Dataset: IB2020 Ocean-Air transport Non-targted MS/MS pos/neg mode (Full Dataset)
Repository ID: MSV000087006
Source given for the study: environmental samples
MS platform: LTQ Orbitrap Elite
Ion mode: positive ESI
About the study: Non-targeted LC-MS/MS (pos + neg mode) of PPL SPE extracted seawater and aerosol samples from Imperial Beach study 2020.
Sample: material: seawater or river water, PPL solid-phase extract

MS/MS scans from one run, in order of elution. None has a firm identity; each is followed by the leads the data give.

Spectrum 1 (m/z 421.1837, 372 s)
> 109.064 (4) C7H9O+
> 231.099 (4)
> 255.136 (5) C17H19O2+ (C5H10O6 lost)
> 269.116 (5) C17H17O3+ (C5H12O5 lost)
> 283.131 (5) C18H19O3+ (C4H10O5 lost)
> 297.146 (8) C19H21O3+ (C3H8O5 lost)
> 301.141 (6) C18H21O4+ (C4H8O4 lost)
> 311.125 (5) C19H19O4+ (C3H10O4 lost)
> 311.162 (4) C20H23O3+ (C2H6O5 lost)
> 315.157 (6) C19H23O4+ (C3H6O4 lost)
> 325.141 (6) C20H21O4+ (C2H8O4 lost)
> 325.177 (5) C21H25O3+ (CH4O5 lost)
> 329.136 (5) C19H21O5+ (C3H8O3 lost)
> 343.151 (10) C20H23O5+ (C2H6O3 lost)
> 357.169 (7)
> 359.180 (6)
> 361.125 (4) C19H21O7+ (C3H8O lost)
> 361.162 (10) C20H25O6+ (C2H4O2 lost)
> 371.149 (5)
> 375.175 (4)
> 377.190 (4)
> 385.158 (6)
> 389.114 (6)
> 389.155 (10)
> 389.203 (10)
> 403.170 (12)
> 403.212 (5)
> 421.182 (100) C22H29O8+ precursor
Annotation?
Best ion formula, uncertain: C22H29O8+. (p = 0.87)

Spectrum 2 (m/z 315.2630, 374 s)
> 212.199 (100) C13H26NO+ (C4H9NO2 lost)
> 255.135 (4)
> 269.152 (3)
> 283.105 (3)
> 297.147 (3)
Annotation?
Likely 2-[3-(decanoylamino)propyl-dimethylazaniumyl]acetate, CCCCCCCCCC(=O)NCCC[N+](C)(C)CC(=O)[O-] (C17H34N2O3, [M+H]+). (p = 0.72).
Possible structures for C17H34N2O3 [M+H]+ (probability): 2-[3-(decanoylamino)propyl-dimethylazaniumyl]acetate, CCCCCCCCCC(=O)NCCC[N+](C)(C)CC(=O)[O-], p=72% | none of these, p=28%

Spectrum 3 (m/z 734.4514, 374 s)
> 87.043 (2)
> 89.059 (15) C4H9O2+
> 133.085 (14) C6H13O3+
> 177.111 (2)
> 184.072 (5)
> 215.126 (100) C11H19O4+
> 241.141 (5) C13H21O4+
> 259.152 (26) C13H23O5+
> 303.178 (17) C15H27O6+
> 347.204 (5) C17H31O7+
What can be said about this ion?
Ion C33H68NO16+, likely [M+NH4]+ of C33H64O16; structure open. (p = 0.87)

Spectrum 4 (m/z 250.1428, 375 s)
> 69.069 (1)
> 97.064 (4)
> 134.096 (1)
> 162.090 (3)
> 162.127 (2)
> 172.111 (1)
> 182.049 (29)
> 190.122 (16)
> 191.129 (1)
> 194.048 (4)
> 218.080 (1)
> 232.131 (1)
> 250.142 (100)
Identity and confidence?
The ion is C14H20NO3+.

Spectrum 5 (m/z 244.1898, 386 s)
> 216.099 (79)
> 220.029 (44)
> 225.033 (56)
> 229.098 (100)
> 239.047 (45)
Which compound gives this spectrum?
Best ion formula, uncertain: C13H26NO3+. A better scan would help confirm this.

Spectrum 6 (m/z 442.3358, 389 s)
> 59.048 (66) C3H7O+
> 71.951 (6)
> 115.074 (14) C6H11O2+
> 117.053 (13) C5H9O3+
> 117.090 (100) C6H13O2+
> 142.942 (6)
> 149.095 (5) C10H13O+
> 161.095 (5) C11H13O+
> 165.088 (5)
> 175.132 (25) C9H19O3+
> 185.116 (10) C10H17O3+
> 191.105 (6) C12H15O2+
> 227.106 (6)
> 233.173 (9) C12H25O4+
> 287.126 (8)
> 331.341 (5)
> 347.145 (9)
> 361.198 (5)
> 365.156 (9)
> 379.172 (11)
> 382.164 (9)
> 392.151 (8)
> 406.209 (8)
> 410.164 (11)
> 414.680 (6)
> 424.172 (11)
> 431.994 (10)
> 433.001 (10)
Identity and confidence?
Likely PPG (7), CC(O)COC(C)COC(C)COC(C)COC(C)COC(C)COC(C)CO (C21H44O8, [M+NH4]+). (p = 0.83).
Possible structures for C21H44O8 [M+NH4]+ (probability): PPG (7), CC(O)COC(C)COC(C)COC(C)COC(C)COC(C)COC(C)CO, p=83% | none of these, p=17%

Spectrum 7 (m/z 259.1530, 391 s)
> 97.100 (5) C7H13+ (C6H10O5 lost)
> 107.085 (2)
> 125.095 (8) C8H13O+ (C5H10O4 lost)
> 135.079 (1)
> 171.100 (2)
> 189.111 (3)
> 197.116 (5) C11H17O3+ (C2H6O2 lost)
> 199.110 (2)
> 215.126 (71) C11H19O4+ (C2H4O lost)
> 259.152 (100) C13H23O5+ precursor
Annotation?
[M+H]+ of C13H22O5; a weak lead is 1,4,7-trioxacyclohexadecane-8,16-dione, O=C1CCCCCCCC(=O)OCCOCCO1 or something close to it. (p = 0.51).
Possible structures (probability): 1,4,7-trioxacyclohexadecane-8,16-dione, O=C1CCCCCCCC(=O)OCCOCCO1 as [M+H]+, p=32% | 9-[2-(2-hydroxyethoxy)ethoxy]-9-oxononanoic acid, O=C(O)CCCCCCCC(=O)OCCOCCO as [M+H-H2O]+, p=5% | bis(2-hydroxyethyl) nonanedioate, O=C(CCCCCCCC(=O)OCCO)OCCO as [M+H-H2O]+, p=4% | none of these, p=59%

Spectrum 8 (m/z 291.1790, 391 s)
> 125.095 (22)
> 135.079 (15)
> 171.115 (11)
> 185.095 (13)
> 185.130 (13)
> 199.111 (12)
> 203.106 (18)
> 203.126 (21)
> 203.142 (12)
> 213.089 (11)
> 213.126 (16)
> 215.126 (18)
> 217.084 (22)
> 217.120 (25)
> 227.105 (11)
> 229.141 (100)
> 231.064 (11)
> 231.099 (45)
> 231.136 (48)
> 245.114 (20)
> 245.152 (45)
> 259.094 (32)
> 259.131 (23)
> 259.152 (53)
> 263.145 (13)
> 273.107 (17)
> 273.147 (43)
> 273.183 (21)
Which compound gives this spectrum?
The ion is C14H27O6+. A better scan would help confirm this.

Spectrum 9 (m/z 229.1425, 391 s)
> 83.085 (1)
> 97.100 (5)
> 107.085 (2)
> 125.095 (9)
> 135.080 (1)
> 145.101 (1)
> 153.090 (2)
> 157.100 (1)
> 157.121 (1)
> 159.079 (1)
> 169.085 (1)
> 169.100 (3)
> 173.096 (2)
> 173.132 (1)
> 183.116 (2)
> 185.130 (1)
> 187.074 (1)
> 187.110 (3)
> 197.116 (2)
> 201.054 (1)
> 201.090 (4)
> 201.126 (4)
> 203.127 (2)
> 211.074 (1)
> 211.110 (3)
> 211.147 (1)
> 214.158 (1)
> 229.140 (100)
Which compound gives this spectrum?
Mass differences fit CH4O to 197.116, C5H8O4 to 97.100. Low-mass fragments fit 169.085 C9H13O3+, 157.121 C9H17O2+, 153.090 C9H13O2+, 125.095 C8H13O+, 107.085 C8H11+, 97.100 C7H13+, 83.085 C6H11+.

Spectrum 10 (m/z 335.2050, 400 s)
> 121.064 (3)
> 125.095 (6) C8H13O+
> 135.079 (3)
> 187.110 (4) C13H15O+ (C3H16O6 lost)
> 201.089 (4)
> 201.127 (4) C14H17O+ (C2H14O6 lost)
> 215.105 (5)
> 215.126 (10) C11H19O4+ (C5H12O3 lost)
> 229.142 (100) C12H21O4+ (C4H10O3 lost)
> 243.100 (5)
> 243.136 (6)
> 247.130 (5)
> 257.115 (6)
> 257.152 (6)
> 261.109 (5)
> 261.145 (5)
> 271.168 (6)
> 275.124 (10)
> 275.160 (6)
> 285.147 (4)
> 289.139 (5)
> 289.180 (8)
> 299.163 (6)
> 303.124 (7)
> 303.157 (5)
> 303.183 (7)
> 317.137 (6)
> 317.173 (15)
Identity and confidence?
Ion C16H31O7+, likely [M+H]+ of C16H30O7; structure open. A better scan would help confirm this. (p = 0.91).
Possible structures for C16H30O7 [M+H]+ (probability): O=C(O)CCCCCCCCC(=O)OCCOCCOCCO, p=33% | COC(=O)CCCCCCCC(=O)OCCOCCOCCO (in silico), p=5% | none of these, p=62%

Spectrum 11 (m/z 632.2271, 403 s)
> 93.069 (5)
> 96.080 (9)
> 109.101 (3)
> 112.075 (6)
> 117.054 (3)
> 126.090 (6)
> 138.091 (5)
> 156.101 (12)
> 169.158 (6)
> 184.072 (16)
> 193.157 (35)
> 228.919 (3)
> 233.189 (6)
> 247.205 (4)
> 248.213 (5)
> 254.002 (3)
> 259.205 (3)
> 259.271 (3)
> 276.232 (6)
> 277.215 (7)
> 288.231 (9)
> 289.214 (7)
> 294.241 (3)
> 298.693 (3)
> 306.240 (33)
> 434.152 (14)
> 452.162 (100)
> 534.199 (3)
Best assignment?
Mass differences fit C6H12O6 to 452.162. Low-mass fragments fit 156.101 C8H14NO2+, 126.090 C7H12NO+, 112.075 C6H10NO+, 96.080 C6H10N+.

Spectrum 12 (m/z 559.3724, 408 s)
> 53.079 (1)
> 87.941 (1)
> 109.101 (1)
> 121.064 (1)
> 126.021 (1)
> 135.079 (1) C9H11O+
> 151.074 (1) C9H11O2+
> 177.089 (1) C11H13O2+
> 179.106 (1) C11H15O2+
> 185.134 (1)
> 189.089 (1) C12H13O2+
> 199.111 (1) C14H15O+
> 201.090 (1) C13H13O2+
> 203.070 (1) C12H11O3+
> 215.105 (1)
> 239.106 (1)
> 264.805 (1)
> 265.216 (1)
> 269.156 (1)
> 270.943 (1)
> 331.127 (1)
> 401.211 (1)
> 431.197 (2)
> 523.346 (1)
> 541.360 (21) C32H49N2O5+ (H2O lost)
> 542.361 (1)
> 559.370 (100) C32H51N2O6+ precursor
Identity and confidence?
Best ion formula, uncertain: C32H51N2O6+. (p = 0.60).
Possible structures for C32H50N2O6 [M+H]+ (probability): COCCCOc1cc(CC(CC(N)C(O)CC(C(=O)Nc2cccc(OC)c2)C(C)C)C(C)C)ccc1OC, p=5% | CC1CCC2(OC1)OC1CC3C4CCC5CC(NC(=O)CC(=O)NCCO)CCC5(C)C4CC(=O)C3(C)C1C2C, p=4% | COCCCOc1cc(CC(CC(N)C(O)CC(C(=O)Nc2ccc(OC)cc2)C(C)C)C(C)C)ccc1OC, p=3% | COCCCOc1cc(CC(CC(N)C(O)CC(C(=O)Nc2ccccc2OC)C(C)C)C(C)C)ccc1OC, p=3% | none of these, p=85%

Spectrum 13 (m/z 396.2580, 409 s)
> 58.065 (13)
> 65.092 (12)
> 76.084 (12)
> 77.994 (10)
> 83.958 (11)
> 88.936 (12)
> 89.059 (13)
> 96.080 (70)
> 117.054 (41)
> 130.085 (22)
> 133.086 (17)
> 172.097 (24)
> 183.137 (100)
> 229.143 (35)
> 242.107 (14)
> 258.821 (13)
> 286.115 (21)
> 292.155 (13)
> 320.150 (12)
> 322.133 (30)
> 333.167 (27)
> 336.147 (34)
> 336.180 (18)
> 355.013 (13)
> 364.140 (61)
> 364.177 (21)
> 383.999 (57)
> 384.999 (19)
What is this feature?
The ion is C18H38NO8+. A better scan would help confirm this.

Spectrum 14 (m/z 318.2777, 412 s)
> 58.065 (1) C3H8N+
> 91.053 (3) C7H7+
> 127.111 (1) C8H15O+ (C13H21N lost)
> 226.215 (11) C14H28NO+ (C7H8 lost)
> 258.112 (1)
> 258.152 (1)
> 272.170 (1)
> 286.108 (1)
> 286.144 (1)
> 300.163 (1)
> 300.200 (1)
> 318.277 (100) C21H36NO+ precursor
Which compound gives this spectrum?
Ion C21H36NO+, likely [M]+ of C21H36NO; structure open. (p = 0.86).
Possible structures for C21H36NO [M]+ (probability): CC(=O)CCCCCCCCCC[N+](C)(C)Cc1ccccc1 (in silico), p=23% | none of these, p=77%

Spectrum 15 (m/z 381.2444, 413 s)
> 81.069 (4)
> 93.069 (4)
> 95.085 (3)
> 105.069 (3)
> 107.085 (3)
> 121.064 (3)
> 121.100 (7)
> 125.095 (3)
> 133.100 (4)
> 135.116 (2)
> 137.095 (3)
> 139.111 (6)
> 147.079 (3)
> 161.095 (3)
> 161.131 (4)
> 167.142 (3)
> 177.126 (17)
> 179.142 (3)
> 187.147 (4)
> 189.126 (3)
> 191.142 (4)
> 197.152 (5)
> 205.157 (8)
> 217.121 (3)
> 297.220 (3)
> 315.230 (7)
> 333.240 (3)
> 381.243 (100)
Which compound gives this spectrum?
Ranked ion formulas (unconfirmed): C22H37O3S+ 0.75. Under C22H37O3S+: fragment formulas: 333.240 C21H33O3+, 315.230 C21H31O2+, 297.220 C21H29O+, 217.121 C14H17O2+, 205.157 C14H21O+, 197.152 C12H21O2+, 191.142 C13H19O+, 189.126 C13H17O+, 187.147 C14H19+, 179.142 C12H19O+, 177.126 C12H17O+, 167.142 C11H19O+, 161.131 C12H17+, 161.095 C11H13O+, 147.079 C10H11O+, 139.111 C9H15O+, 137.095 C9H13O+, 135.116 C10H15+, 133.100 C10H13+, 125.095 C8H13O+, 121.100 C9H13+, 121.064 C8H9O+, 107.085 C8H11+, 105.069 C8H9+, 95.085 C7H11+, 93.069 C7H9+, 81.069 C6H9+. Mass differences fit CH4S to 333.240.

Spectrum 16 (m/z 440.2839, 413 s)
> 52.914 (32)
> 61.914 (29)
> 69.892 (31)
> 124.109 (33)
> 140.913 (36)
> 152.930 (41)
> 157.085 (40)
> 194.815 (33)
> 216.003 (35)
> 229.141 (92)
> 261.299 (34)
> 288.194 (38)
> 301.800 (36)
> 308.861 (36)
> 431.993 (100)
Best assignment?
The ion is C20H42NO9+. A better scan would help confirm this.

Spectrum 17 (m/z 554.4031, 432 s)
> 156.101 (14) C8H14NO2+
> 195.137 (2)
> 198.148 (2) C11H20NO2+
> 235.168 (2)
> 238.179 (5) C14H24NO2+
> 240.158 (2) C13H22NO3+
> 266.211 (3)
> 284.220 (7) C16H30NO3+
> 285.224 (2)
> 294.205 (6) C17H28NO3+
> 295.209 (2)
> 306.240 (1)
> 312.215 (35) C17H30NO4+
> 313.218 (10)
> 324.251 (3) C19H34NO3+
> 444.346 (6)
> 445.347 (3)
> 462.355 (10) C28H48NO4+ (C3H8O3 lost)
> 463.358 (6) C25H51O7+ (C6H5N lost)
> 480.365 (13) C28H50NO5+ (C3H6O2 lost)
> 481.368 (6)
> 500.370 (6) C31H50NO4+ (3 H2O lost)
> 501.374 (4) C28H53O7+ (C3H3N lost)
> 518.381 (28) C31H52NO5+ (2 H2O lost)
> 519.384 (19)
> 536.391 (47) C31H54NO6+ (H2O lost)
> 537.394 (32)
> 554.401 (100) C31H56NO7+ precursor
What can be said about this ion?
Ion C31H56NO7+, likely [M+H]+ of C31H55NO7; structure open. (p = 0.75)

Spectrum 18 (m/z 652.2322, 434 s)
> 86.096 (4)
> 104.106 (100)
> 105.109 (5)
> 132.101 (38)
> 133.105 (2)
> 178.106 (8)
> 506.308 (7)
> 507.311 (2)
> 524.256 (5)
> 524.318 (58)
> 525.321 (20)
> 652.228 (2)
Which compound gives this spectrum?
Low-mass fragments fit 132.101 C6H14NO2+, 104.106 C5H14NO+. Often a marker: 104.106 (choline); isomers are possible.

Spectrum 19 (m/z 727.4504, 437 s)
> 271.178 (2) C17H23N2O+
> 709.437 (12) C41H61N2O8+ (H2O lost)
> 710.427 (6)
> 727.448 (100) C41H63N2O9+ precursor
Which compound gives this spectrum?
Best ion formula, uncertain: C41H63N2O9+. (p = 0.52)
